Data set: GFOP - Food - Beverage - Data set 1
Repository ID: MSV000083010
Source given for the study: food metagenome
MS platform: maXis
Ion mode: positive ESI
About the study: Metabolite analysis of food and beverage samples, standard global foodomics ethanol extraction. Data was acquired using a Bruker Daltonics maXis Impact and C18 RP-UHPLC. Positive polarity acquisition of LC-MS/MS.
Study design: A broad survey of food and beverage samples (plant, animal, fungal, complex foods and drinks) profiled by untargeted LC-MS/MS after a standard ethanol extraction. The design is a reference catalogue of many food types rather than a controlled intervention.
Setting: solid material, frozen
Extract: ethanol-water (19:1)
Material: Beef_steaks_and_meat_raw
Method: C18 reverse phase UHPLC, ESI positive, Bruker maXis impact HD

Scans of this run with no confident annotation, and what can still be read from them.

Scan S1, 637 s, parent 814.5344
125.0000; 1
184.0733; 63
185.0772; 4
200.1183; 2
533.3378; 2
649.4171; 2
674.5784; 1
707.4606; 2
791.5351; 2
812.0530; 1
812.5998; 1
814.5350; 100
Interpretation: Best ion formula, uncertain: C45H78NNaO8P+. Likely class: Glycerophospholipids. Another ion of the same compound would help confirm this. Confidence 0.88.

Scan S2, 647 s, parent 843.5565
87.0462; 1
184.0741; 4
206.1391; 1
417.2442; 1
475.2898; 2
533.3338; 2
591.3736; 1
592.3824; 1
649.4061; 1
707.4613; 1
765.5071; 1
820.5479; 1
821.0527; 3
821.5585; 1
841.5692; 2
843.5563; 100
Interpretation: Best ion formula, uncertain: C46H81N2NaO8P+. Another ion of the same compound would help confirm this. Confidence 0.67.
Peak assignments: 206.1391 C9H20NO4+; 843.5563 precursor

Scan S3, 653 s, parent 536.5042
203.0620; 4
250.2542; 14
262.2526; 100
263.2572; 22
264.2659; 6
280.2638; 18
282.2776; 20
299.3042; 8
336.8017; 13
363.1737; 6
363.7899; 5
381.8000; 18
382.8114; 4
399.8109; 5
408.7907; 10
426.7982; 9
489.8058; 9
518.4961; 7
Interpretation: Ion C34H66NO3+, likely [M+H]+ of C34H65NO3; structure open. Confidence 0.97.
Peak assignments: 250.2542 C17H32N+; 262.2526 C18H32N+; 280.2638 C18H34NO+; 282.2776 C18H36NO+; 518.4961 C34H64NO2+ (H2O lost)

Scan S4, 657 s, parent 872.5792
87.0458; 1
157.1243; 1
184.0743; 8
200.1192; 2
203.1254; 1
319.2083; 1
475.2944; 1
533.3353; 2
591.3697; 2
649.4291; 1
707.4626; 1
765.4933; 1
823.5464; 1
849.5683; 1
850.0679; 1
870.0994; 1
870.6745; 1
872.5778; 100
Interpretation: Ion C50H83NO9P+, likely [M+H]+ of C50H82NO9P; structure open. Confidence 0.73.
Peak assignments: 319.2083 C23H27O+; 475.2944 C28H44O4P+; 533.3353 C31H50O5P+; 872.5778 precursor

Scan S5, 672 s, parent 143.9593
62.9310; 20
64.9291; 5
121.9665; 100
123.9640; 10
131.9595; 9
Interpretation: Reads as inorganic or metal-containing ion. Confidence 0.80.

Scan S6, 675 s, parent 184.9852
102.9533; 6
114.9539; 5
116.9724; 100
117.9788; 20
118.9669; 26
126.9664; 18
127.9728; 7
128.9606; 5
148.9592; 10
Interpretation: Reads as inorganic or metal-containing ion. Confidence 0.80.

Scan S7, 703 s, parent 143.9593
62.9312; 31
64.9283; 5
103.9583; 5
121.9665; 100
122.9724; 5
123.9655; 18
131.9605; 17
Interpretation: Reads as inorganic or metal-containing ion. Confidence 0.80.

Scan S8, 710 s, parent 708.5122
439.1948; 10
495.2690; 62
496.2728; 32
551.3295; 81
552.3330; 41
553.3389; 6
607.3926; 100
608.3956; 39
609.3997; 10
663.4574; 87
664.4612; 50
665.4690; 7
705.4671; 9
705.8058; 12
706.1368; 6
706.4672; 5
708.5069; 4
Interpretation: Mass differences fit C2H7N to 663.4574. Ranked ion formulas (unconfirmed): C37H75NO9P+ (score 0.10, explains 80%).
